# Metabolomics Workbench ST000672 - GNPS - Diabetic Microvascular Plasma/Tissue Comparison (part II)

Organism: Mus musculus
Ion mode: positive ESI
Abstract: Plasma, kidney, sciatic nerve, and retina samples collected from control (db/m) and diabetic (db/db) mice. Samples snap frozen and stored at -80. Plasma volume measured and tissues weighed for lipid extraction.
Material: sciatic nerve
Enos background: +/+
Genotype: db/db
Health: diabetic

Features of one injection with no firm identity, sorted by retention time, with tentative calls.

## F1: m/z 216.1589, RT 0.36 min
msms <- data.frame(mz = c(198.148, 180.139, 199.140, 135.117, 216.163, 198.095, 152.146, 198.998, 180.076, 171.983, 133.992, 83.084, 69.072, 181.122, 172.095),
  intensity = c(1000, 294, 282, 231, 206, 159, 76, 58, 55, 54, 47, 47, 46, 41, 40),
  ion = c("C11H20NO2+ (H2O lost)", "C11H18NO+ (2 H2O lost)", NA, "C10H15+ (CH7NO3 lost)", NA, NA, NA, NA, NA, NA, NA, NA, NA, "C11H17O2+ (H2O + NH3 lost)", NA))
Identity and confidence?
Likely formula C11H21NO3 ([M+H]+, ion C11H22NO3+).

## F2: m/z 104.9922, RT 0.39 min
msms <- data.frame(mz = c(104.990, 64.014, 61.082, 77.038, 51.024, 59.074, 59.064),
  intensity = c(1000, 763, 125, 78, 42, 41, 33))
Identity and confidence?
No annotation.

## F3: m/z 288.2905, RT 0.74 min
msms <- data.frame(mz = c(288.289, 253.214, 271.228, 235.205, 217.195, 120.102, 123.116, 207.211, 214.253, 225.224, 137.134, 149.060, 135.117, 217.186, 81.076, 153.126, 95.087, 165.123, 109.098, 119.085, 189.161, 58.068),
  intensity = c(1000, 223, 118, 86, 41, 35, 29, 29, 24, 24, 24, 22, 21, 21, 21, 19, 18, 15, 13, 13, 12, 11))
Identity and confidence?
Best ion formula, uncertain: C17H38NO2+.

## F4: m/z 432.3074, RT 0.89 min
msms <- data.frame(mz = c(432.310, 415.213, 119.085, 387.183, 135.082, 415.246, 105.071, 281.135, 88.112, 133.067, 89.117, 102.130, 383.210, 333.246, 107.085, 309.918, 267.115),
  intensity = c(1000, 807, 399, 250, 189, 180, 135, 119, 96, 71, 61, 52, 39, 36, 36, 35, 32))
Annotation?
Small ions: 119.085 C9H11+, 88.112 C5H14N+.

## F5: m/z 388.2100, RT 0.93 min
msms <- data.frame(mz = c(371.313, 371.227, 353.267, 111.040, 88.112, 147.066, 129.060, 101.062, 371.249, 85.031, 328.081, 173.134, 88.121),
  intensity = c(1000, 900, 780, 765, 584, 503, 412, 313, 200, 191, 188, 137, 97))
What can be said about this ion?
Small ions: 173.134 C13H17+, 88.112 C5H14N+.

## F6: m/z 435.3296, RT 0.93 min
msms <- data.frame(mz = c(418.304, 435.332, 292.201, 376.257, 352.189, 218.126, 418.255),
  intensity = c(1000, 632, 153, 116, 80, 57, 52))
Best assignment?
Precursor loses NH3 to 418.304, C3H9N to 376.257. Ranked ion formulas (unconfirmed): C22H44N4NaO3+ (70% of fragment height).

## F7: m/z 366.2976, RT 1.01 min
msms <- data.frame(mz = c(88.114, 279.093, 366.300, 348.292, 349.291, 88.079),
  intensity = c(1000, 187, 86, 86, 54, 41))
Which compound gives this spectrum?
Best ion formula, uncertain: C22H40NO3+. Another ion of the same compound would help confirm this. Some main peaks are unassigned, so the spectrum may be mixed.

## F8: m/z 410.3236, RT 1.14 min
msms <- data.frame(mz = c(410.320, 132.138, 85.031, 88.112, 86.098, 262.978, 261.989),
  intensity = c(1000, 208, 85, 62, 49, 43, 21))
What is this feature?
Small ions: 132.138 C7H18NO+, 88.112 C5H14N+.

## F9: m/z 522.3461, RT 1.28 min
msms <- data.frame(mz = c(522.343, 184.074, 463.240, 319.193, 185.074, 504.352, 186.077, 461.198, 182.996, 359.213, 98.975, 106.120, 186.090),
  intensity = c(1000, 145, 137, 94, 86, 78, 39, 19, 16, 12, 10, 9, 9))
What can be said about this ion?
Best ion formula, uncertain: C26H51NO7P+. What was isolated is the M+2 isotope of that ion.

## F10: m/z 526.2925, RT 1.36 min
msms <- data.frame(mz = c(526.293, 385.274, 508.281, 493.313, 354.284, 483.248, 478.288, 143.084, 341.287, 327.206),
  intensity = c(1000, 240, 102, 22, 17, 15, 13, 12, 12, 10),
  ion = c("C27H45NO7P+ (precursor)", "C25H37O3+", "C27H43NO6P+ (H2O lost)", NA, NA, "C25H40O7P+ (C2H5N lost)", NA, NA, NA, "C18H32O3P+"))
Which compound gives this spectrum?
Probably LPE 22:6, C27H44NO7P, as [M+H]+.

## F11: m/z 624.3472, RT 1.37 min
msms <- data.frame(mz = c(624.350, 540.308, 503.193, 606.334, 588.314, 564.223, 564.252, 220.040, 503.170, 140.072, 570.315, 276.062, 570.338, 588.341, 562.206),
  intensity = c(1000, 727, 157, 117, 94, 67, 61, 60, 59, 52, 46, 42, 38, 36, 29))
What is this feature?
Ranked ion formulas (unconfirmed): C31H50N3O10+ (56% of fragment height).

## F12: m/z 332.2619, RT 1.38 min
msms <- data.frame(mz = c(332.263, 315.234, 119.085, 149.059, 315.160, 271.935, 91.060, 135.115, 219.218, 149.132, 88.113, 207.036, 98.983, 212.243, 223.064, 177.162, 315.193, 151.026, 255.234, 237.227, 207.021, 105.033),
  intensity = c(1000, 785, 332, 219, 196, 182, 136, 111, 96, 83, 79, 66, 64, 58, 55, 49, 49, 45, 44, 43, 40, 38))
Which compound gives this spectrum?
Small ions: 119.085 C9H11+, 88.113 C5H14N+. Ranked ion formulas (unconfirmed): C18H38NO2S+ (38% of fragment height).

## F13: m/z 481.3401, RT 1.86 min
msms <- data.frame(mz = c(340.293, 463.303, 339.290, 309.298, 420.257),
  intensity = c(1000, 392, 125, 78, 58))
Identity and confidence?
Best ion formula, uncertain: C23H50N2O6P+. Another ion of the same compound would help confirm this.

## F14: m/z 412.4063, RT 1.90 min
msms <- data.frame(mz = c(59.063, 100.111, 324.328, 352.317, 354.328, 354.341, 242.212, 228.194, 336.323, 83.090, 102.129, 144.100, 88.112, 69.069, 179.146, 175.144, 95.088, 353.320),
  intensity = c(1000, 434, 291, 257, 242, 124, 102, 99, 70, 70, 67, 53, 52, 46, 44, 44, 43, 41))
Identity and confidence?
Small ions: 102.129 C6H16N+, 100.111 C6H14N+, 88.112 C5H14N+.

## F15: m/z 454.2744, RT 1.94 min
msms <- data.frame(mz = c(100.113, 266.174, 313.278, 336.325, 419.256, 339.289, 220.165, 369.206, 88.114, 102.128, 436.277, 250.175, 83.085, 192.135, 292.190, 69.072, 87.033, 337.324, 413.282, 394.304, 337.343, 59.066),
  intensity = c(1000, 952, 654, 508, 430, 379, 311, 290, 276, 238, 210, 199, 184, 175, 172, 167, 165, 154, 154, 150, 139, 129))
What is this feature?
Small ions: 102.128 C6H16N+, 100.113 C6H14N+, 83.085 C6H11+.

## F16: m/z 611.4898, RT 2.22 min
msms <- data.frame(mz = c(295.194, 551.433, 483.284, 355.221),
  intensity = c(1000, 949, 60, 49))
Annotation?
Ranked ion formulas (unconfirmed): C35H68N2O4P+ (73% of fragment height). The first would be C35H67N2O4P as [M+H]+.

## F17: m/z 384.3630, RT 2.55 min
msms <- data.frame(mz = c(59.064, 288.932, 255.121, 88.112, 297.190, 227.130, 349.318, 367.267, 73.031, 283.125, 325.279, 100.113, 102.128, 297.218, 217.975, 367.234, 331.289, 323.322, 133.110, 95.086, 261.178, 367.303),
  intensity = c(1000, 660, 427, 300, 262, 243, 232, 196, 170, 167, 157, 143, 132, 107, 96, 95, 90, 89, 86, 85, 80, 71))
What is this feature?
Small ions: 102.128 C6H16N+, 100.113 C6H14N+, 95.086 C7H11+, 88.112 C5H14N+.

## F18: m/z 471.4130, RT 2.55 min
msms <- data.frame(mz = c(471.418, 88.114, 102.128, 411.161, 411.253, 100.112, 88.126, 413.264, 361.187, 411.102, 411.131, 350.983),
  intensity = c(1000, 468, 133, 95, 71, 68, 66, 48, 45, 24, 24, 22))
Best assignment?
Small ions: 102.128 C6H16N+, 100.112 C6H14N+.

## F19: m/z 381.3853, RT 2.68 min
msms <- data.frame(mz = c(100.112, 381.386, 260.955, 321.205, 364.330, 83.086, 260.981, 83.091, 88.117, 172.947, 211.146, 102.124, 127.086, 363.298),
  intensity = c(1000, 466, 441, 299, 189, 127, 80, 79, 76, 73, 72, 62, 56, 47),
  ion = c("C6H14N+", "C24H49N2O+ (precursor)", NA, NA, NA, "C6H11+", NA, NA, NA, NA, NA, NA, "C6H11N2O+", NA))
Best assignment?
A weak lead: FA 18:1 amide of 1,6-hexanediamine, C24H48N2O, [M+H]+.

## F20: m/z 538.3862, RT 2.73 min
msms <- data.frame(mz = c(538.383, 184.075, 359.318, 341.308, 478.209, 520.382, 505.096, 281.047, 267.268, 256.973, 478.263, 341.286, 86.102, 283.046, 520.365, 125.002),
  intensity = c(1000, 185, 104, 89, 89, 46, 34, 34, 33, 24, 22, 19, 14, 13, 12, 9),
  ion = c("C27H57NO7P+ (precursor)", NA, NA, "C24H39N+•", NA, NA, NA, NA, "C18H35O+", NA, NA, "C24H37O+", NA, NA, NA, NA))
Best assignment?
Probably LPC 19:0, C27H56NO7P, as [M+H]+.

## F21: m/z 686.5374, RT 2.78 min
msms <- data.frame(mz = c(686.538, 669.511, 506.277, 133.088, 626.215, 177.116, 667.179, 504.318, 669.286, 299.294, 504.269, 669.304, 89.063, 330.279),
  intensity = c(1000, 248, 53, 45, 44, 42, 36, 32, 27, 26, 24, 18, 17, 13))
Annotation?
Precursor loses NH3 to 669.511. Ranked ion formulas (unconfirmed): C42H72NO6+ (46% of fragment height).

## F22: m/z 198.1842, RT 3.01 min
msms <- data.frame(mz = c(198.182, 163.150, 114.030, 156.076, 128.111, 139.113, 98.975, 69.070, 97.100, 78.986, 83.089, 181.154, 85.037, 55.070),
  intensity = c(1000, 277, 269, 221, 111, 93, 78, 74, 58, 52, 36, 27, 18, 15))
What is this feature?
Small ions: 97.100 C7H13+, 69.070 C5H9+.
